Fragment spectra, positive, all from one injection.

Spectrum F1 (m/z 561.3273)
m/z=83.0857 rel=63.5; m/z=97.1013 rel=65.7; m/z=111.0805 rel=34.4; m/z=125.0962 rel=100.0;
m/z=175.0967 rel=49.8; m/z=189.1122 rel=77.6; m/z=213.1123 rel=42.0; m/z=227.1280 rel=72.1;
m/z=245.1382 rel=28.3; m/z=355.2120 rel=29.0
Ion formula probably C28H49O11+. Observed at 275 s.
Fragment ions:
83.0857 C6H11+
97.1013 C7H13+
111.0805 C7H11O+
175.0967 C8H15O4+
189.1122 C9H17O4+
213.1123 C11H17O4+
227.1280 C12H19O4+
245.1382 C12H21O5+
355.2120 C19H31O6+

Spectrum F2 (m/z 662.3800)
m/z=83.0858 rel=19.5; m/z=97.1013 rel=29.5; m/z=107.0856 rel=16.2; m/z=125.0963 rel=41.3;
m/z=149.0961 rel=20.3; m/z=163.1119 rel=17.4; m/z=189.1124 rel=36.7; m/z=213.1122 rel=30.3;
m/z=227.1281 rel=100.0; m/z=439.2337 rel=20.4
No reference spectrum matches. Tentative formulas, best first: C36H57NO8P+, score 0.11. Low-mass fragments fit 107.0856 C8H11+, 97.1013 C7H13+, 83.0858 C6H11+. Observed at 275 s.

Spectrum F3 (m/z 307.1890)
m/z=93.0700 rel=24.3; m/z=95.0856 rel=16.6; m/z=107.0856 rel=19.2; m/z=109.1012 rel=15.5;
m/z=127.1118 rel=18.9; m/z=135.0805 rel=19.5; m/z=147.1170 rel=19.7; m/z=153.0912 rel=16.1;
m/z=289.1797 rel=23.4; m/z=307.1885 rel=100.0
Ion formula C18H27O4+; adduct and structure open. This scan alone may not settle the call. (p = 0.95). Observed at 276 s.
Fragment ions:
93.0700 C7H9+
95.0856 C7H11+
107.0856 C8H11+
109.1012 C8H13+
127.1118 C8H15O+
147.1170 C11H15+
153.0912 C9H13O2+
289.1797 C18H25O3+ (H2O lost)
307.1885 C18H27O4+ (precursor)

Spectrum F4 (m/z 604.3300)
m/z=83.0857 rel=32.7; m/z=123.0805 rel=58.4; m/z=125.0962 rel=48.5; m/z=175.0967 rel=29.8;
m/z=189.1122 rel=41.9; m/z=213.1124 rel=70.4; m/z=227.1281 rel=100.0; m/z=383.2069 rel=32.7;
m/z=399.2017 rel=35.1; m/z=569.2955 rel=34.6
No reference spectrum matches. Tentative formulas, best first: C29H50NO12+, score 0.12. Losses from the precursor: H2O + NH3 to 569.2955. Low-mass fragments fit 83.0857 C6H11+. Observed at 276 s.

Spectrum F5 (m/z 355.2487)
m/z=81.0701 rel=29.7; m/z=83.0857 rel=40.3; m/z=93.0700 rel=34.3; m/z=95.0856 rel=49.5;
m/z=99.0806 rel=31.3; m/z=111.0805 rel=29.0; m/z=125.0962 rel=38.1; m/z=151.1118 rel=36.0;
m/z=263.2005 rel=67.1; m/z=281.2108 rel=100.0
Ion C20H35O5+, likely [M+H]+ of C20H34O5; structure open. (p = 0.80). Observed at 276 s.
Fragment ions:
81.0701 C6H9+
83.0857 C6H11+
93.0700 C7H9+
95.0856 C7H11+
99.0806 C6H11O+
111.0805 C7H11O+
151.1118 C10H15O+
263.2005 C17H27O2+ (C3H8O3 lost)
281.2108 C17H29O3+ (C3H6O2 lost)

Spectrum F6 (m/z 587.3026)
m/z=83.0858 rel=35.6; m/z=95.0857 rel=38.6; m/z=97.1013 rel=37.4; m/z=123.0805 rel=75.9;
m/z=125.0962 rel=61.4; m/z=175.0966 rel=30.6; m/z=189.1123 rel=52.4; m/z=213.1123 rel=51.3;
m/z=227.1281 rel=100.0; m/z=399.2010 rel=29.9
Ion C29H47O12+, likely [M+H]+ of C29H46O12; structure open. (p = 0.77). Observed at 277 s.
Fragment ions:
83.0858 C6H11+
95.0857 C7H11+
97.1013 C7H13+
175.0966 C8H15O4+
189.1123 C9H17O4+
213.1123 C11H17O4+
227.1281 C12H19O4+
399.2010 C20H31O8+

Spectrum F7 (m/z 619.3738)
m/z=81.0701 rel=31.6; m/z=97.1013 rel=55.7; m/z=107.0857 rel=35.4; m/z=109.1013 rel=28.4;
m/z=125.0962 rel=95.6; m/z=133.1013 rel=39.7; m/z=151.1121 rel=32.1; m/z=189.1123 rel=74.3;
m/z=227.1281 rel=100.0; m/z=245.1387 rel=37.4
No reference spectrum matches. Formula: undetermined. Low-mass fragments fit 109.1013 C8H13+, 107.0857 C8H11+, 97.1013 C7H13+, 81.0701 C6H9+. Observed at 277 s.

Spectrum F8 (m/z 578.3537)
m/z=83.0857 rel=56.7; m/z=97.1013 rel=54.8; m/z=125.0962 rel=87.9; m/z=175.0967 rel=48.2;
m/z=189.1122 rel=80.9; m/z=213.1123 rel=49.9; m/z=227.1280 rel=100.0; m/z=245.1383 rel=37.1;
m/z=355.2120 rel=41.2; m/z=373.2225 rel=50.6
Ion formula probably C28H52NO11+. Observed at 277 s.
Fragment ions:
83.0857 C6H11+
97.1013 C7H13+
175.0967 C8H15O4+
189.1122 C9H17O4+
213.1123 C11H17O4+
227.1280 C12H19O4+
245.1383 C12H21O5+
355.2120 C19H31O6+
373.2225 C19H33O7+

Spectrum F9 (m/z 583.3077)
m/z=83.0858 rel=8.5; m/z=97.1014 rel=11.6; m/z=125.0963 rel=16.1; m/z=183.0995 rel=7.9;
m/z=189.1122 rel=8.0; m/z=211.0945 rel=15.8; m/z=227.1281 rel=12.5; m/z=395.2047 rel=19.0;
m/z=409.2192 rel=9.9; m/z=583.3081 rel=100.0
Ion formula probably C28H48NaO11+. (p = 0.57). Observed at 277 s.
Fragment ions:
83.0858 C6H11+
97.1014 C7H13+
183.0995 C8H16NaO3+
189.1122 C9H17O4+
211.0945 C9H16NaO4+
227.1281 C12H19O4+
409.2192 C20H34NaO7+
583.3081 C28H48NaO11+ (precursor)

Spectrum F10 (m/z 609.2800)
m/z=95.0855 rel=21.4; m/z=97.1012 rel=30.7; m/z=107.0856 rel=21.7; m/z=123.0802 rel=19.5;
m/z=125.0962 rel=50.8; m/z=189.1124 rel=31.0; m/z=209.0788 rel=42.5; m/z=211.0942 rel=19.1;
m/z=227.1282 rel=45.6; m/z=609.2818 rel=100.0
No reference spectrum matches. Formula: undetermined. Low-mass fragments fit 107.0856 C8H11+, 97.1012 C7H13+, 95.0855 C7H11+. Observed at 277 s.

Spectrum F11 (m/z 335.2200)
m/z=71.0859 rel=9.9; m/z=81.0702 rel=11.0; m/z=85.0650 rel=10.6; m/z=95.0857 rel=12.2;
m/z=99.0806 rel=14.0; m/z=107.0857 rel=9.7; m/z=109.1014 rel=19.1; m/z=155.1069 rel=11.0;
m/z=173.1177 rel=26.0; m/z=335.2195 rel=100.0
Ion formula probably C20H31O4+. This scan alone may not settle the call. (p = 0.83). Observed at 278 s.
Fragment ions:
71.0859 C5H11+
81.0702 C6H9+
85.0650 C5H9O+
95.0857 C7H11+
99.0806 C6H11O+
107.0857 C8H11+
109.1014 C8H13+
155.1069 C9H15O2+
173.1177 C9H17O3+
335.2195 C20H31O4+ (precursor)

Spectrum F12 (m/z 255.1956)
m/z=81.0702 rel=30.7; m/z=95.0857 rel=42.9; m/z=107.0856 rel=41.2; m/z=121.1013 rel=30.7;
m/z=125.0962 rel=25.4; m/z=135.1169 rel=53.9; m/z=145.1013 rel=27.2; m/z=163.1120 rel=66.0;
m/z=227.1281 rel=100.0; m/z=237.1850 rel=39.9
Ion formula C15H27O3+; adduct and structure open. (p = 1.00). Observed at 278 s.
Fragment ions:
81.0702 C6H9+
95.0857 C7H11+
107.0856 C8H11+
135.1169 C10H15+
237.1850 C15H25O2+ (H2O lost)

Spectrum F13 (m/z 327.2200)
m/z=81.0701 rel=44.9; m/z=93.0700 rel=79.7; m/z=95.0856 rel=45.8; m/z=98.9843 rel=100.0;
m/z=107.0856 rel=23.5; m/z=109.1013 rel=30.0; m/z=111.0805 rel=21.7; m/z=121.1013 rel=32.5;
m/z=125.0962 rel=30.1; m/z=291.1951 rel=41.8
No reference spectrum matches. Formula: undetermined. Low-mass fragments fit 109.1013 C8H13+, 107.0856 C8H11+, 95.0856 C7H11+, 93.0700 C7H9+, 81.0701 C6H9+. Observed at 278 s.

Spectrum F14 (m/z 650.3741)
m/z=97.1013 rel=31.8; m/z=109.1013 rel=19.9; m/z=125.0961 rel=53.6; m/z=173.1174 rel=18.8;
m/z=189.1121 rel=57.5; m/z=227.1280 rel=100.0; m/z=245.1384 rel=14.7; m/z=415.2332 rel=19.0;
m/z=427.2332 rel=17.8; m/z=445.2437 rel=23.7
Ion formula probably C31H56NO13+. Observed at 279 s.
Fragment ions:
97.1013 C7H13+
109.1013 C8H13+
173.1174 C9H17O3+
189.1121 C9H17O4+
227.1280 C12H19O4+
245.1384 C12H21O5+
415.2332 C21H35O8+
427.2332 C22H35O8+
445.2437 C22H37O9+

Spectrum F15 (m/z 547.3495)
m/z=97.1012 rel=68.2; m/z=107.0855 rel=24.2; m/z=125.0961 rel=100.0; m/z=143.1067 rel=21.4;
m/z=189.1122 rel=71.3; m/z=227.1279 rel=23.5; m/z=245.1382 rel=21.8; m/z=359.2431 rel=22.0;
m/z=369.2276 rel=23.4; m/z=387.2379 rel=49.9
Ion C28H51O10+, likely [M+H]+ of C28H50O10; structure open. (p = 0.84). Observed at 280 s.
Fragment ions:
97.1012 C7H13+
107.0855 C8H11+
143.1067 C8H15O2+
189.1122 C9H17O4+
227.1279 C12H19O4+
245.1382 C12H21O5+
359.2431 C19H35O6+
369.2276 C20H33O6+
387.2379 C20H35O7+

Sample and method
Source: Homo sapiens
Instrument: Q Exactive
Sample: material: nasal cavity; method: C18 positive ESI, Q Exactive; clinical group: healthy; extract: ethanol-water (9:1)
Data set: Amerindians UrbanizationGradient
Tags: feces, urine, skin, urban
